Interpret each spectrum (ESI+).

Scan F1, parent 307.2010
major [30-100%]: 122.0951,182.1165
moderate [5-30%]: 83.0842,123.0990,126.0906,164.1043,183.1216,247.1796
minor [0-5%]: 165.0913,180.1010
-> Ion formula probably C17H27N2O3+. Estimated probability 0.51. Elutes at 260 s.
Fragment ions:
- 83.0842: C6H11+
- 122.0951: C8H12N+
- 126.0906: C7H12NO+
- 164.1043: C10H14NO+
- 180.1010: C10H14NO2+
- 182.1165: C10H16NO2+
- 247.1796: C15H23N2O+ (C2H4O2 lost)

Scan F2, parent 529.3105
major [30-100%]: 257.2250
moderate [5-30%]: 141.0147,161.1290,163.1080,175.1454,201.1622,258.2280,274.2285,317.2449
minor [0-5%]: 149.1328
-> Ion formula probably C26H45N2O9+. Another ion of the same compound would help confirm this. Estimated probability 0.83. Elutes at 298 s.
Fragment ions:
- 175.1454: C13H19+
- 201.1622: C15H21+
- 257.2250: C19H29+
- 317.2449: C21H33O2+

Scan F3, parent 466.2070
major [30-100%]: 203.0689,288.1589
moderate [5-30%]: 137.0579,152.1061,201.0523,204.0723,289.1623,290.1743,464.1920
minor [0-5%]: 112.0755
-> The ion is C23H32NO9+. This scan alone may not settle the call. Elutes at 231 s.

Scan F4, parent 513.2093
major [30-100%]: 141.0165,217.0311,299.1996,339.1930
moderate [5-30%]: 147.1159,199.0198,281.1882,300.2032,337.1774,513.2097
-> C26H34NaO9+; most likely C26H34O9 as [M+Na]+. No structure assigned. Estimated probability 0.81. Elutes at 292 s.
Fragment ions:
- 141.0165: C6H5O4+
- 147.1159: C11H15+
- 199.0198: C6H8NaO6+
- 281.1882: C20H25O+
- 299.1996: C20H27O2+
- 337.1774: C22H25O3+
- 339.1930: C22H27O3+
- 513.2097: C26H34NaO9+ precursor

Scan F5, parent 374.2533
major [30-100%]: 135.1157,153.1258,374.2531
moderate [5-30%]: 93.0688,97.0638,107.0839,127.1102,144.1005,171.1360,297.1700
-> Fragments with one fitting formula: 135.1157 C10H15+, 107.0839 C8H11+, 93.0688 C7H9+. Elutes at 221 s.

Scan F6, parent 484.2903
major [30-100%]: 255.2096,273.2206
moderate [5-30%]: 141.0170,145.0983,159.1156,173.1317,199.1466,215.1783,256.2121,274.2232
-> Likely Androsterone glucuronide, CC12CCC3C(CCC4CC(OC5OC(C(=O)O)C(O)C(O)C5O)CCC43C)C1CCC2=O or a close isomer (C25H38O8, [M+NH4]+). Estimated probability 0.75. Elutes at 284 s.
Ranked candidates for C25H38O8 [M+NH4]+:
- Androsterone glucuronide, CC12CCC3C(CCC4CC(OC5OC(C(=O)O)C(O)C(O)C5O)CCC43C)C1CCC2=O 0.75
- 5alpha-dihydrotestosterone 17-O-(beta-glucuronate), CC12CCC(=O)CC1CCC1C2CCC2(C)C(OC3OC(C(=O)O)C(O)C(O)C3O)CCC12 0.05
- something else 0.20
Fragment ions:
- 141.0170: C6H5O4+
- 159.1156: C12H15+
- 173.1317: C13H17+
- 199.1466: C15H19+
- 215.1783: C16H23+
- 255.2096: C19H27+

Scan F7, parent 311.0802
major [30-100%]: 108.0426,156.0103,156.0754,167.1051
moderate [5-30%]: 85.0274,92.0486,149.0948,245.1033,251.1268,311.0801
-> [M+H]+ of C12H14N4O4S, probably Sulfadimethoxine, COc1cc(NS(=O)(=O)c2ccc(N)cc2)nc(OC)n1. Estimated probability 0.76. Elutes at 228 s.
Ranked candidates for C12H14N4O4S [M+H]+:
- Sulfadimethoxine, COc1cc(NS(=O)(=O)c2ccc(N)cc2)nc(OC)n1 0.76
- sulphamoprine, COc1cc(OC)nc(NS(=O)(=O)c2ccc(N)cc2)n1 0.09
- Sulfadoxine, COc1ncnc(NS(=O)(=O)c2ccc(N)cc2)c1OC 0.05
- something else 0.10
Fragment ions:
- 85.0274: C4H5O2+
- 92.0486: C6H6N+ from *c1ccc(N)cc1
- 108.0426: C6H6NO+
- 149.0948: C10H13O+
- 156.0103: C6H6NO2S+ from *S(=O)(=O)c1ccc(N)cc1
- 156.0754: C6H10N3O2+ from *Nc1cc(OC)nc(OC)n1
- 167.1051: C10H15O2+
- 311.0801: C12H15N4O4S+ precursor

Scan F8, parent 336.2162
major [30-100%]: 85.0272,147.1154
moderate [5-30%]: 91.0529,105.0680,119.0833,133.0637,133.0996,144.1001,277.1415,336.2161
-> Tentatively the lipid CAR 12:4 (C19H29NO4, [M+H]+). Estimated probability 0.63. Elutes at 253 s.
Fragment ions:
- 85.0272: C4H5O2+
- 91.0529: C7H7+
- 105.0680: C8H9+
- 119.0833: C9H11+
- 133.0637: C9H9O+
- 133.0996: C10H13+
- 144.1001: C7H14NO2+
- 147.1154: C11H15+
- 277.1415: C16H21O4+ (C3H9N lost)
- 336.2161: C19H30NO4+ precursor

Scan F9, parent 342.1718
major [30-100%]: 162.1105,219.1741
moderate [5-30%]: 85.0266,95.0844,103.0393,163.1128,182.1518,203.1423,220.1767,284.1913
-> Tentative formulas, best first: C17H28NO4S+ 0.62. Top candidate: [M+H]+ of C17H27NO4S. If C17H28NO4S+: peaks explained: 203.1423 C14H19O+, 182.1518 C11H20NO+, 162.1105 C7H16NO3+, 95.0844 C7H11+, 85.0266 C4H5O2+. Elutes at 275 s.

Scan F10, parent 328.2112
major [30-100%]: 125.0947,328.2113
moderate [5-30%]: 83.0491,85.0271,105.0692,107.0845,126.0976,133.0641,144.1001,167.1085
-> Ion formula probably C17H30NO5+. Estimated probability 0.66. Elutes at 222 s.
Fragment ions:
- 83.0491: C5H7O+
- 85.0271: C4H5O2+
- 105.0692: C8H9+
- 107.0845: C8H11+
- 125.0947: C8H13O+
- 133.0641: C9H9O+
- 144.1001: C7H14NO2+
- 328.2113: C17H30NO5+ precursor

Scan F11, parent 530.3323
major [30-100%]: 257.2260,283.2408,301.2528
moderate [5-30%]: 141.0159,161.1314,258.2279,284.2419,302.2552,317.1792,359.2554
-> C27H48NO9+; most likely C27H44O9 as [M+NH4]+. No structure assigned. Elutes at 283 s.

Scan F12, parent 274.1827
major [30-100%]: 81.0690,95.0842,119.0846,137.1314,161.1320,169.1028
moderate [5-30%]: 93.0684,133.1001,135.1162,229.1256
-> Ion formula probably C14H28NO2S+. Estimated probability 0.76. Elutes at 279 s.
Fragment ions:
- 81.0690: C6H9+
- 93.0684: C7H9+
- 95.0842: C7H11+
- 119.0846: C9H11+
- 133.1001: C10H13+
- 135.1162: C10H15+
- 137.1314: C10H17+
- 169.1028: C10H17S+

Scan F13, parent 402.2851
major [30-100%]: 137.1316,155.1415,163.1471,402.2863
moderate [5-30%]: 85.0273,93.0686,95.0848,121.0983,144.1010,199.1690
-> Tentative formulas, best first: C21H40NO6+ 0.51. If C21H40NO6+: fragments: 163.1471 C12H19+, 155.1415 C10H19O+, 144.1010 C7H14NO2+, 137.1316 C10H17+, 95.0848 C7H11+, 93.0686 C7H9+, 85.0273 C4H5O2+. Elutes at 271 s.

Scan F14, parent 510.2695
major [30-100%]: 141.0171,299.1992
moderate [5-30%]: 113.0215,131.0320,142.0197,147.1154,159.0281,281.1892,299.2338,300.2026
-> C26H40NO9+; most likely C26H36O9 as [M+NH4]+. No structure assigned. Estimated probability 0.73. Elutes at 294 s.
Fragment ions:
- 113.0215: C5H5O3+
- 131.0320: C5H7O4+
- 141.0171: C6H5O4+
- 147.1154: C11H15+
- 159.0281: C6H7O5+
- 299.1992: C20H27O2+
- 299.2338: C21H31O+

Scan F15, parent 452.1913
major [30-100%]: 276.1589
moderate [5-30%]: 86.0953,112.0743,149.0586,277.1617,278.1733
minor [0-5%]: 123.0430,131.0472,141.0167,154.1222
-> C22H30NO9+; most likely C22H29NO9 as [M+H]+. No structure assigned. Elutes at 228 s.

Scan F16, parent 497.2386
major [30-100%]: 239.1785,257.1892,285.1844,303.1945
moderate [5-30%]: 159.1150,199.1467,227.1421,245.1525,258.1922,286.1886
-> C25H37O10+; most likely C25H36O10 as [M+H]+. No structure assigned. Estimated probability 0.88. Elutes at 226 s.
Fragment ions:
- 159.1150: C12H15+
- 199.1467: C15H19+
- 227.1421: C16H19O+
- 239.1785: C18H23+
- 245.1525: C16H21O2+
- 257.1892: C18H25O+
- 303.1945: C19H27O3+

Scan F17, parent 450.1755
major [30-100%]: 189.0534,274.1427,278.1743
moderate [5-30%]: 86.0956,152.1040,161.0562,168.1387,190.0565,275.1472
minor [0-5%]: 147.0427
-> C22H28NO9+; most likely C22H27NO9 as [M+H]+. No structure assigned. This scan alone may not settle the call. Estimated probability 0.86. Elutes at 231 s.
Ranked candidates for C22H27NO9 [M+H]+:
- O=C(O)C1OC(Oc2cc(C=CC=CC(=O)N3CCCCC3)ccc2O)C(O)C(O)C1O 0.16
- O=C(O)C1OC(Oc2ccc(C=CC=CC(=O)N3CCCCC3)cc2O)C(O)C(O)C1O (in silico) 0.06
- something else 0.78
Fragment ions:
- 86.0956: C5H12N+
- 147.0427: C9H7O2+
- 189.0534: C11H9O3+
- 274.1427: C16H20NO3+

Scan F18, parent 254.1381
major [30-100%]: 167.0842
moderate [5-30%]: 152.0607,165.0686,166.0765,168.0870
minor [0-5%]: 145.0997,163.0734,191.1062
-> The ion is C13H20NO4+. Elutes at 241 s.

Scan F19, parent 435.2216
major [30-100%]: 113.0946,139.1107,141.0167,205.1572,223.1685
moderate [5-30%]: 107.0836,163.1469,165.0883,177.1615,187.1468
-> C20H35O10+; most likely C20H34O10 as [M+H]+. No structure assigned. Estimated probability 0.89. Elutes at 241 s.
Fragment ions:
- 107.0836: C8H11+
- 113.0946: C7H13O+
- 139.1107: C9H15O+
- 141.0167: C6H5O4+
- 163.1469: C12H19+
- 165.0883: C10H13O2+
- 177.1615: C13H21+
- 187.1468: C14H19+
- 205.1572: C14H21O+
- 223.1685: C14H23O2+

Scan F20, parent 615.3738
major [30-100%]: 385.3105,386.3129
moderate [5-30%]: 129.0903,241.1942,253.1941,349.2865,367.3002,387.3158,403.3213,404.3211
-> The ion is C32H55O11+. This scan alone may not settle the call. Elutes at 281 s.

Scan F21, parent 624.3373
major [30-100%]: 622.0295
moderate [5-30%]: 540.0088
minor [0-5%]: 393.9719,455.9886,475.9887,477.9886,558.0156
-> Ion formula probably C32H50NO11+. This scan alone may not settle the call. Much of the strong signal is not assigned to this ion. Elutes at 270 s.

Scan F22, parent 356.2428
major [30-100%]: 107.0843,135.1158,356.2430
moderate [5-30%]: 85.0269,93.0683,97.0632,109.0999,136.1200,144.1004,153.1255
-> Tentative formulas, best first: C19H34NO5+ 0.72. If C19H34NO5+: main product ions: 153.1255 C10H17O+, 144.1004 C7H14NO2+, 135.1158 C10H15+, 109.0999 C8H13+, 107.0843 C8H11+, 97.0632 C6H9O+, 93.0683 C7H9+, 85.0269 C4H5O2+. Elutes at 256 s.

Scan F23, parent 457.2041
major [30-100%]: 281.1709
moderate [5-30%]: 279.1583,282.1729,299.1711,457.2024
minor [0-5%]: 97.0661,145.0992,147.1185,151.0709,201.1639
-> C20H34NaO10+; most likely C20H34O10 as [M+Na]+. No structure assigned. Another ion of the same compound would help confirm this. Estimated probability 0.85. Elutes at 240 s.

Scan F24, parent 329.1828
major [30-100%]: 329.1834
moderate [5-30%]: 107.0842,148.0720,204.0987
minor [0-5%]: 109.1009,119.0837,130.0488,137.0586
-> Fragments with one fitting formula: 130.0488 C5H8NO3+, 119.0837 C9H11+, 109.1009 C8H13+, 107.0842 C8H11+. Elutes at 258 s.

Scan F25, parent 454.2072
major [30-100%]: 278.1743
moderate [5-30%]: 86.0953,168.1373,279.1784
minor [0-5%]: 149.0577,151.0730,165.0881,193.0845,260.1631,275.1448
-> C22H32NO9+; most likely C22H31NO9 as [M+H]+. No structure assigned. Elutes at 231 s.

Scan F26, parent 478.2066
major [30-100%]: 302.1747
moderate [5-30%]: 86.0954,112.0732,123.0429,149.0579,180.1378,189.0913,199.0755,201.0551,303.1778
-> C24H32NO9+; most likely C24H31NO9 as [M+H]+. No structure assigned. Elutes at 250 s.

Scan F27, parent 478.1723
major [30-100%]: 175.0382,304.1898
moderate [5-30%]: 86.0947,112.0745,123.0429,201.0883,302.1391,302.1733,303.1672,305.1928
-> Mass differences fit C6H8O6 to 302.1391. Fragments with one fitting formula: 86.0947 C5H12N+. Elutes at 256 s.

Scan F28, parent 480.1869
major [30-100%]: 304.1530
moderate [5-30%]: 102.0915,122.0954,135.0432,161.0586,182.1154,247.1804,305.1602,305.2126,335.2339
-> Mass differences fit C6H8O6 to 304.1530. Fragments with one fitting formula: 122.0954 C8H12N+. Elutes at 232 s.

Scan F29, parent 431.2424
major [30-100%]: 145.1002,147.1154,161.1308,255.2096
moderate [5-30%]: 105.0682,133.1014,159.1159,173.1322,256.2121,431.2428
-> Likely Androsterone glucuronide, CC12CCC3C(CCC4CC(OC5OC(C(=O)O)C(O)C(O)C5O)CCC43C)C1CCC2=O or a close isomer (C25H38O8, [M+H-2H2O]+). Estimated probability 0.82. Elutes at 287 s.
Ranked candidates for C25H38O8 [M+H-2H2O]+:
- Androsterone glucuronide, CC12CCC3C(CCC4CC(OC5OC(C(=O)O)C(O)C(O)C5O)CCC43C)C1CCC2=O 0.82
- 5alpha-dihydrotestosterone 17-O-(beta-glucuronate), CC12CCC(=O)CC1CCC1C2CCC2(C)C(OC3OC(C(=O)O)C(O)C(O)C3O)CCC12 0.06
- something else 0.12
Fragment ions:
- 105.0682: C8H9+
- 145.1002: C11H13+
- 147.1154: C11H15+
- 159.1159: C12H15+
- 161.1308: C12H17+
- 255.2096: C19H27+
- 431.2428: C25H35O6+ precursor

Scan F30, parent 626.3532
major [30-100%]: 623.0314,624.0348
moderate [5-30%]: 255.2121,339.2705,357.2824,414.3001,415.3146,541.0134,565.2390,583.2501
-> The ion is C32H52NO11+. This scan alone may not settle the call. Much of the strong signal is not assigned to this ion. Elutes at 288 s.

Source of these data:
Organism or sample type: Homo sapiens
MS platform: maXis
Treatment: shipping simulation
Material: urine
Study: Urine Storage Study 5.16.22
